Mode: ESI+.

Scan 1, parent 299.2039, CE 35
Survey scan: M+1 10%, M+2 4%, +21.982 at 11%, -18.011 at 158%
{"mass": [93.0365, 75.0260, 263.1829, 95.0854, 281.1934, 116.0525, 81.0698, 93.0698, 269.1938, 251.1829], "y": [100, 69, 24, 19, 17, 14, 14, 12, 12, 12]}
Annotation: Tentative composition C17H31O2S+. tR 7.0 min.
Assigned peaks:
- 75.0260 C3H7S+
- 81.0698 C6H9+
- 93.0365 C3H9OS+
- 93.0698 C7H9+
- 95.0854 C7H11+
- 251.1829 C16H27S+
- 263.1829 C17H27S+
- 269.1938 C16H29OS+
- 281.1934 C17H29OS+

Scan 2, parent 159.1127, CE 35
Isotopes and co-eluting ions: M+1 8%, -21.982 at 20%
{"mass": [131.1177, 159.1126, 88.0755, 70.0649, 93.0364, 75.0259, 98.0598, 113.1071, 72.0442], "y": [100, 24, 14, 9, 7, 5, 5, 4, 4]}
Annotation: [M+H]+ of C7H14N2O2, probably 4-(2-hydroxyethyl)piperazine-1-carbaldehyde, O=CN1CCN(CCO)CC1. Class: Diazinanes. tR 7.1 min.
Assigned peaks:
- 70.0649 C4H8N+
- 72.0442 C3H6NO+
- 88.0755 C4H10NO+
- 98.0598 C5H8NO+
- 113.1071 C6H13N2+
- 131.1177 C6H15N2O+
- 159.1126 C7H15N2O2+ precursor
Possible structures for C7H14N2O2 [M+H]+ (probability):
- 4-(2-hydroxyethyl)piperazine-1-carbaldehyde, O=CN1CCN(CCO)CC1 0.73
- 1-(2-hydroxyethyl)-3-methylpiperazin-2-one, CC1NCCN(CCO)C1=O 0.03
- not listed 0.24

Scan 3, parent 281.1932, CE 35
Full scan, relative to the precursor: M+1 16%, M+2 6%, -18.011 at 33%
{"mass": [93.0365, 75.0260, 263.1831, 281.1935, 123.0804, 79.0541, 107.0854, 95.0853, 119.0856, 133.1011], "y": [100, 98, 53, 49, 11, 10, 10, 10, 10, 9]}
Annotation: Neutral losses: H2O to 263.1831. Formula candidates: C17H29OS+ (score 0.62, explains 100%). Under C17H29OS+: peaks explained: 263.1831 C17H27S+, 133.1011 C10H13+, 123.0804 C8H11O+, 119.0856 C9H11+, 107.0854 C8H11+, 95.0853 C7H11+, 93.0365 C3H9OS+, 79.0541 C6H7+, 75.0260 C3H7S+. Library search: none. tR 7.1 min.

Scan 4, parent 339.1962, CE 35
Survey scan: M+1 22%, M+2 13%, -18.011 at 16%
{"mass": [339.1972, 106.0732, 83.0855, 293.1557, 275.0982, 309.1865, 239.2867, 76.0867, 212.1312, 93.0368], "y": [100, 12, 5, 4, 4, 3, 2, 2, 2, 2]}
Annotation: Neutral losses: CH2O to 309.1865. Low-mass fragments fit 83.0855 C6H11+, 76.0867 C2H10N3+. No formula scored well. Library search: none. tR 7.0 min.

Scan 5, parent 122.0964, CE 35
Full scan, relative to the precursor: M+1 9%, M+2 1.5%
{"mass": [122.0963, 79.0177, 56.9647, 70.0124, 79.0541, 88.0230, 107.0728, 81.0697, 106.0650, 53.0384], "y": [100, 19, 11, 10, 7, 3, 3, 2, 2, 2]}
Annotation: C8H12N+; most likely C8H11N as [M+H]+. No structure assigned. tR 7.1 min.

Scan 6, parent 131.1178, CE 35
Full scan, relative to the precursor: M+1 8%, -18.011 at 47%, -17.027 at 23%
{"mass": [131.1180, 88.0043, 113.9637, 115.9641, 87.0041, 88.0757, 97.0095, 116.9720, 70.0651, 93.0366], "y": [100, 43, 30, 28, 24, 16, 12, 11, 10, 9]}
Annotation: Tentative composition C6H15N2O+. May be an in-source fragment. Some main peaks are unassigned, so the spectrum may be mixed. tR 7.0 min.

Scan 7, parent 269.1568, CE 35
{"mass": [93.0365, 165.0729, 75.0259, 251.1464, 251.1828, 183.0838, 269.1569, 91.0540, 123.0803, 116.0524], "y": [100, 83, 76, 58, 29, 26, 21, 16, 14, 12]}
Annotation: Neutral losses: H2O to 251.1464. Formula candidates: C15H25O2S+ (score 0.95, explains 87%). Under C15H25O2S+: fragment formulas: 251.1464 C15H23OS+, 183.0838 C10H15OS+, 165.0729 C10H13S+, 123.0803 C8H11O+, 93.0365 C3H9OS+, 91.0540 C7H7+, 75.0259 C3H7S+. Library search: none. The spectrum may be mixed. tR 7.0 min.

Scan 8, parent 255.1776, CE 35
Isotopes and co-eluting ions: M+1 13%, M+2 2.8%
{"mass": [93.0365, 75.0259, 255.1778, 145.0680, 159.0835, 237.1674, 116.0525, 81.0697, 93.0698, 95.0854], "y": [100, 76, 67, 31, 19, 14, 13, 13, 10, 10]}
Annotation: Neutral losses: H2O to 237.1674. Formula candidates: C15H27OS+ (score 0.85, explains 95%). Under C15H27OS+: assigned ions: 237.1674 C15H25S+, 159.0835 C8H15OS+, 145.0680 C7H13OS+, 95.0854 C7H11+, 93.0698 C7H9+, 93.0365 C3H9OS+, 81.0697 C6H9+, 75.0259 C3H7S+. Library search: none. tR 7.1 min.

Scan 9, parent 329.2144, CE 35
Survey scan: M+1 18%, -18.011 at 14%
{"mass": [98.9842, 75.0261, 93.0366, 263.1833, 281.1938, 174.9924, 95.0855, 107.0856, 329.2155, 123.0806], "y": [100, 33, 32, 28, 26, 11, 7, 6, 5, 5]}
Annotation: Tentative composition C18H33O3S+. This spectrum alone may not be enough to confirm it. tR 7.1 min.
Assigned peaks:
- 75.0261 C3H7S+
- 93.0366 C3H9OS+
- 95.0855 C7H11+
- 107.0856 C8H11+
- 123.0806 C8H11O+
- 263.1833 C17H27S+
- 281.1938 C17H29OS+
- 329.2155 C18H33O3S+ precursor

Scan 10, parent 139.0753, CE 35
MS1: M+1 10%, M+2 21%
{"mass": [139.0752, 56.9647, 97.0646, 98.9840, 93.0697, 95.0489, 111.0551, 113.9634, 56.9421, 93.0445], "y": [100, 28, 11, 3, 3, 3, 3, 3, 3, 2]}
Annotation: Tentative composition C8H11O2+. tR 7.1 min.

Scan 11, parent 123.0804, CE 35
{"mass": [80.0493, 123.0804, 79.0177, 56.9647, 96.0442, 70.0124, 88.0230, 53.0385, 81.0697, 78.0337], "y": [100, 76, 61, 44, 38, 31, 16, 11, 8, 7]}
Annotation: C8H11O+; most likely C8H10O as [M+H]+. No structure assigned. The spectrum may be mixed. tR 7.0 min.

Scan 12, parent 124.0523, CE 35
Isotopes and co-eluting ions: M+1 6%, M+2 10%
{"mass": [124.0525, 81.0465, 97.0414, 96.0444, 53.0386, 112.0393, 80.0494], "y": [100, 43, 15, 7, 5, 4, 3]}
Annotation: Neutral losses: HCN to 97.0414, HNCO to 81.0465. Low-mass fragments fit 96.0444 C5H6NO+, 80.0494 C5H6N+, 53.0386 C4H5+. Formula candidates: C3H11NO2P+ (score 0.20, explains 48%). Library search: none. tR 7.1 min.

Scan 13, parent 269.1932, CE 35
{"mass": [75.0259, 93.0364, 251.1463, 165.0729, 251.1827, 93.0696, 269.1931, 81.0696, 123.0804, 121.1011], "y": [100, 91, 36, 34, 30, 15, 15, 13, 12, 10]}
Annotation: Low-mass fragments fit 123.0804 C8H11O+, 121.1011 C9H13+, 93.0696 C7H9+, 81.0696 C6H9+. No formula scored well. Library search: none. The spectrum may be mixed. tR 7.1 min.

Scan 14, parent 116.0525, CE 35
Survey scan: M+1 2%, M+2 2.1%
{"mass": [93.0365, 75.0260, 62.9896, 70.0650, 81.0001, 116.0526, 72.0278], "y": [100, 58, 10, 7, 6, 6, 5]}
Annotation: Reads as aluminium adduct ion (AlC3H9N2O+). tR 7.1 min.

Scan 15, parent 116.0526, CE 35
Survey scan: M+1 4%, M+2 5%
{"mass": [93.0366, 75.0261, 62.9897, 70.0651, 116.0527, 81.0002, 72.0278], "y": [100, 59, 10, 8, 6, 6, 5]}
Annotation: Reads as aluminium adduct ion (AlC3H9N2O+). tR 7.0 min.

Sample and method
Sample origin: Homo sapiens
Acquired on: Thermo Orbitrap Fusion Lumos Tribrid
Sample: material: pre-infusion CD19 CAR-T cells; clinical group: leukemia; method: reversed-phase positive mode; outcome: Long term responders; sample source: CAR-T cells
Dataset: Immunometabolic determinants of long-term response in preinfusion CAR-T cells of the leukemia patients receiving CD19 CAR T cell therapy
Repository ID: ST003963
